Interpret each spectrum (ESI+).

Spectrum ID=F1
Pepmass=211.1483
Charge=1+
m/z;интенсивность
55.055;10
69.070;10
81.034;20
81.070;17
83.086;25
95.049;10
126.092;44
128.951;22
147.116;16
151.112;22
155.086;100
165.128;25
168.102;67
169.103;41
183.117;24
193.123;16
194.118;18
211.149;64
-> Precursor loses C2H4 to 183.117, C4H8 to 155.086. Best ion formula, uncertain: C16H19+. This spectrum alone may not be enough to confirm it. Some main peaks are unassigned, so the spectrum may be mixed. Observed at 3.1 min.

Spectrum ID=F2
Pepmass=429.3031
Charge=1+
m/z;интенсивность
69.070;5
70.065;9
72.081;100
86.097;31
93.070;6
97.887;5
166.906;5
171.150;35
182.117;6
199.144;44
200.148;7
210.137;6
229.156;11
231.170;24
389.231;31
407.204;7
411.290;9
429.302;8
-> Fragments with one fitting formula: 171.150 C9H19N2O+, 86.097 C5H12N+, 72.081 C4H10N+. Commonly read as 86.097 (leucine or isoleucine immonium), though other structures fit. No formula scored well. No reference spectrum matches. Observed at 3.0 min.

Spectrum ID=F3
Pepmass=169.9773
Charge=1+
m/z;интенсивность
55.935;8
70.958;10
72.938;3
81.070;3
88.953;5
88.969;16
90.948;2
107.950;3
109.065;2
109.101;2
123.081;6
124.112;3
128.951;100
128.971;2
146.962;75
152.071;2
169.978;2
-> Reads as inorganic or metal-containing ion. (p = 0.80). Observed at 3.0 min.

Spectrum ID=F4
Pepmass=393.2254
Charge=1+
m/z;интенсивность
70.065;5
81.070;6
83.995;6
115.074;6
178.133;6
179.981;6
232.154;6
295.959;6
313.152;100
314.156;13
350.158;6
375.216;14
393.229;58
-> Precursor loses H2O to 375.216. Fragments with one fitting formula: 81.070 C6H9+, 70.065 C4H8N+. No formula scored well. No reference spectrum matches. Observed at 3.1 min.

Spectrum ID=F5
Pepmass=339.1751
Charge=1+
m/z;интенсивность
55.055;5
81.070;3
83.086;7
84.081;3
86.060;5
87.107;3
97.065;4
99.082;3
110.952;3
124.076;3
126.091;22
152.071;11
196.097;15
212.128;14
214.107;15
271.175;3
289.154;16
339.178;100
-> Fragments with one fitting formula: 152.071 C8H10NO2+, 126.091 C7H12NO+, 83.086 C6H11+. No formula scored well. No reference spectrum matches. Observed at 3.0 min.

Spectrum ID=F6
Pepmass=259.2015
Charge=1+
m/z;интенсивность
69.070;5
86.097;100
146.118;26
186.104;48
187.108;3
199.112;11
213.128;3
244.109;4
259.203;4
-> Assigned ions: 146.118 C7H16NO2+, 86.097 C5H12N+, 69.070 C5H9+. [M+H]+ of C13H26N2O3; probably Leu-leu-ome, COC(=O)C(CC(C)C)NC(=O)C(N)CC(C)C or a near isomer. (p = 0.74). Observed at 3.0 min.
Possible structures for C13H26N2O3 [M+H]+ (probability): Leu-leu-ome, COC(=O)C(CC(C)C)NC(=O)C(N)CC(C)C: 0.50 | not listed: 0.50

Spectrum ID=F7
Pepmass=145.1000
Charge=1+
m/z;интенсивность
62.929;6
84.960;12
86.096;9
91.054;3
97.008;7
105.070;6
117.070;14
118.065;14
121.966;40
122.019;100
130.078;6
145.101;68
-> Fragments with one fitting formula: 117.070 C9H9+, 105.070 C8H9+. No formula scored well. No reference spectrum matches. Observed at 3.0 min.

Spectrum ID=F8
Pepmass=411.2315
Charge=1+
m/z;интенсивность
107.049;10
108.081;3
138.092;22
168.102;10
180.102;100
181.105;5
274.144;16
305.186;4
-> Fragments with one fitting formula: 138.092 C8H12NO+, 107.049 C7H7O+. Ranked ion formulas (unconfirmed): C21H35N2O4S+, score 0.34. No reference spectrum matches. Observed at 3.1 min.

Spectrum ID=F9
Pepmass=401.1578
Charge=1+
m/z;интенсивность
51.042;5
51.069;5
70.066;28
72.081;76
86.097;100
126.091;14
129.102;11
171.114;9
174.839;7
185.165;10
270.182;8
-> Fragments with one fitting formula: 86.097 C5H12N+, 72.081 C4H10N+, 70.066 C4H8N+. Commonly read as 86.097 (leucine or isoleucine immonium), 70.066 (proline immonium), though other structures fit. No formula scored well. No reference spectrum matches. Observed at 3.0 min.

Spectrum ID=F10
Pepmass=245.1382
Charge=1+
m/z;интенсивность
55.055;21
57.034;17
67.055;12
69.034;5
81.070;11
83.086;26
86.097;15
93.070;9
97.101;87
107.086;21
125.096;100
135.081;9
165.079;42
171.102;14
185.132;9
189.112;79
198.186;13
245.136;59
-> Precursor loses C6H10O5 to 83.086. Fragments with one fitting formula: 125.096 C8H13O+, 97.101 C7H13+, 83.086 C6H11+. No formula scored well. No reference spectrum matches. Observed at 3.1 min.

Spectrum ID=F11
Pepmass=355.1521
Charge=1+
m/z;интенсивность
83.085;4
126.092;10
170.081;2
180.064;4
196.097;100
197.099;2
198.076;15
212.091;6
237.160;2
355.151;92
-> Best ion formula, uncertain: C19H24NaO5+. This ion alone may not settle the call. Some main peaks are unassigned, so the spectrum may be mixed. Observed at 3.1 min.

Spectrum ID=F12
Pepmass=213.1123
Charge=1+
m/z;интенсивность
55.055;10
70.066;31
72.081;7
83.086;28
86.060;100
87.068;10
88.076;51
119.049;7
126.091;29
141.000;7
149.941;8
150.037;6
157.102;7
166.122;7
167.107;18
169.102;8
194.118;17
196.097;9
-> Precursor loses CH2O2 to 167.107. Fragments with one fitting formula: 88.076 C4H10NO+, 83.086 C6H11+, 70.066 C4H8N+. Commonly read as 70.066 (proline immonium), though other structures fit. No formula scored well. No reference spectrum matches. Observed at 3.1 min.

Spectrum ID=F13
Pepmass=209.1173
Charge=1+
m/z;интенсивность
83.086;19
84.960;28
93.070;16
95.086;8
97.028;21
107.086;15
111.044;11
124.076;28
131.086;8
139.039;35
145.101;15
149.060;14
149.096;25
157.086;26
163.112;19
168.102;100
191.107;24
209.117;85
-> Precursor loses H2O to 191.107, CH2O2 to 163.112, C2H4O2 to 149.096, CH2O2 + H2O to 145.101. Fragments: 157.086 C8H13O3+, 149.096 C10H13O+, 139.039 C7H7O3+. The ion is C12H17O3+. (p = 1.00). Observed at 3.1 min.

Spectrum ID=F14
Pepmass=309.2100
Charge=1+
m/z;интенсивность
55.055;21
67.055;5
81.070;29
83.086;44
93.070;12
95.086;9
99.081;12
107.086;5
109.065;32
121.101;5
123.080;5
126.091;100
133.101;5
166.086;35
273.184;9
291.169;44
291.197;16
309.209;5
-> Fragments with one fitting formula: 109.065 C7H9O+, 83.086 C6H11+, 81.070 C6H9+. No formula scored well. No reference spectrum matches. Observed at 3.1 min.

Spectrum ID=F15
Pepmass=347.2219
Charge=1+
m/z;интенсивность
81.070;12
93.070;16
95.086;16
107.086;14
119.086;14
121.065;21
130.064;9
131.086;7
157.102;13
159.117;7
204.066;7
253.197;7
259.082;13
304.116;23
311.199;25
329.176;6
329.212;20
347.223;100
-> Precursor loses H2O to 329.212. Peaks explained: 329.212 C21H29O3+, 311.199 C21H27O2+, 121.065 C8H9O+, 95.086 C7H11+. Ion C21H31O4+, likely [M+H]+ of C21H30O4; structure open. (p = 0.84). Observed at 3.0 min.
Possible structures for C21H30O4 [M+H]+ (probability): CC12CCC(O)CC1=CCC1C2C(=O)CC2(C)C(C(=O)CO)CCC12: 0.31 | CC12CCC(O)CC1=CCC1C2CCC2(C)C1CC1OC12C(=O)CO: 0.06 | not listed: 0.63

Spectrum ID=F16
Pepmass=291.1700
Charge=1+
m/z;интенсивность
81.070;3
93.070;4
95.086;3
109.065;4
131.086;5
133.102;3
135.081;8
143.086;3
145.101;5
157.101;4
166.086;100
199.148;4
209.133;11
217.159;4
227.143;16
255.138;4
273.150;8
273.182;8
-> Fragments with one fitting formula: 135.081 C9H11O+, 131.086 C10H11+. Ranked ion formulas (unconfirmed): C16H23N2O3+, score 0.37. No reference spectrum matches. Observed at 3.1 min.

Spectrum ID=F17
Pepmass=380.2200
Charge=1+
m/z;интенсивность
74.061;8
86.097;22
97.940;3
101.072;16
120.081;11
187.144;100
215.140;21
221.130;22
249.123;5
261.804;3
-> Assigned ions: 221.130 C12H17N2O2+, 215.140 C10H19N2O3+, 187.144 C9H19N2O2+, 120.081 C8H10N+, 101.072 C4H9N2O+, 86.097 C5H12N+. Ion C19H30N3O5+, likely [M+H]+ of C19H29N3O5; structure open. (p = 0.97). Observed at 3.0 min.
Possible structures for C19H29N3O5 [M+H]+ (probability): Thr-Phe-Ile, CCC(C)C(NC(=O)C(Cc1ccccc1)NC(=O)C(N)C(C)O)C(=O)O: 0.16 | Thr-Phe-Leu, CC(C)CC(NC(=O)C(Cc1ccccc1)NC(=O)C(N)C(C)O)C(=O)O: 0.05 | not listed: 0.79

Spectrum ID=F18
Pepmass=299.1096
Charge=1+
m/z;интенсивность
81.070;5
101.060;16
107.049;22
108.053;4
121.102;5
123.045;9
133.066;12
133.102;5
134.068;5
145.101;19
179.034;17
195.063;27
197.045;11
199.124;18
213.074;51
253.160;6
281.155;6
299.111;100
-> Assigned ions: 213.074 C8H14NaO5+, 195.063 C8H12NaO4+, 145.101 C11H13+, 107.049 C7H7O+. Best ion formula, uncertain: C12H20NaO7+. (p = 0.63). Observed at 3.1 min.

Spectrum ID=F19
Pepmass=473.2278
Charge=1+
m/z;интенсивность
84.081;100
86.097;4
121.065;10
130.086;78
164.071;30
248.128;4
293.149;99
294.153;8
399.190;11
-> Ranked ion formulas (unconfirmed): C25H33N2O7+, score 0.77. Under C25H33N2O7+: peaks explained: 293.149 C15H21N2O4+, 84.081 C5H10N+. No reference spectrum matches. Observed at 3.1 min.

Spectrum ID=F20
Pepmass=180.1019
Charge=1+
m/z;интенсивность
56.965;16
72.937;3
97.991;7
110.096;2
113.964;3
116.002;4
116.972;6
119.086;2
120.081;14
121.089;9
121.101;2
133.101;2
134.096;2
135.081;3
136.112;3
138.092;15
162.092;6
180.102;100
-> Precursor loses H2O to 162.092, C2H2O to 138.092, CH3NO to 135.081, C2H4O2 to 120.081. Assigned ions: 162.092 C10H12NO+, 138.092 C8H12NO+, 135.081 C9H11O+, 120.081 C8H10N+. The ion is C10H14NO2+. Possibly formed in the source. (p = 0.99). Observed at 3.0 min.

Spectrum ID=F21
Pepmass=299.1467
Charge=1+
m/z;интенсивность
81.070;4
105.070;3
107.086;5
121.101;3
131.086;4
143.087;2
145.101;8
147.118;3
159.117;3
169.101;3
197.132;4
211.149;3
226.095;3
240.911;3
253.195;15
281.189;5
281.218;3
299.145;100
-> Fragments with one fitting formula: 145.101 C11H13+, 131.086 C10H11+, 107.086 C8H11+. No formula scored well. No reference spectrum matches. Observed at 3.0 min.

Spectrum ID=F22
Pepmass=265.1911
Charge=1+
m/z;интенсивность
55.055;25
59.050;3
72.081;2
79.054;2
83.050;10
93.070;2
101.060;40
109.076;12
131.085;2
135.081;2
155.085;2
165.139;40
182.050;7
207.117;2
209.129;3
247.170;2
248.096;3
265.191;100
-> Peaks explained: 165.139 C10H17N2+, 109.076 C6H9N2+, 101.060 C5H9O2+, 83.050 C5H7O+, 59.050 C3H7O+, 55.055 C4H7+. Best ion formula, uncertain: C15H25N2O2+. (p = 0.63). Observed at 3.0 min.

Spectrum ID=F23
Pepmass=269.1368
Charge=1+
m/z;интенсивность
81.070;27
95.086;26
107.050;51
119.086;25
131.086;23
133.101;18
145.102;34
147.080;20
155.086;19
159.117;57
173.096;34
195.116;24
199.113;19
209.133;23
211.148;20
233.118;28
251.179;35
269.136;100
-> Fragments with one fitting formula: 159.117 C12H15+, 145.102 C11H13+, 107.050 C7H7O+. No formula scored well. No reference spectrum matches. Observed at 3.0 min.

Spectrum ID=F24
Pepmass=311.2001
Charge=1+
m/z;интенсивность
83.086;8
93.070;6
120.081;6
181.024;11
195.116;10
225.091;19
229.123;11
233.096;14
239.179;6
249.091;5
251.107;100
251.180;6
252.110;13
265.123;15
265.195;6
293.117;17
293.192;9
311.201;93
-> Fragment formulas: 229.123 C15H17O2+, 225.091 C15H13O2+. Best ion formula, uncertain: C21H27O2+. Some main peaks are unassigned, so the spectrum may be mixed. Observed at 3.0 min.

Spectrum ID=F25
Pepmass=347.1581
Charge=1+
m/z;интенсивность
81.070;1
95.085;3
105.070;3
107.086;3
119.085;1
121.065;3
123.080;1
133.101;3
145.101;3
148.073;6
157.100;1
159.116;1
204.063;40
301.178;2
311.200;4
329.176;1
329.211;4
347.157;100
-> Best ion formula, uncertain: C16H24N2NaO5+. A better scan would help confirm this. (p = 0.71). Observed at 3.1 min.

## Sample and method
Organism or sample type: Rattus norvegicus
Acquired on: Q Exactive
Preparation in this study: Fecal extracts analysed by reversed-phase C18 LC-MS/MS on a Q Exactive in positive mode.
Sample metadata: material: feces; setting: chronic disruption of rhythms; treatment: prebiotic diet
Title: ONR Primary - Rat - fecal
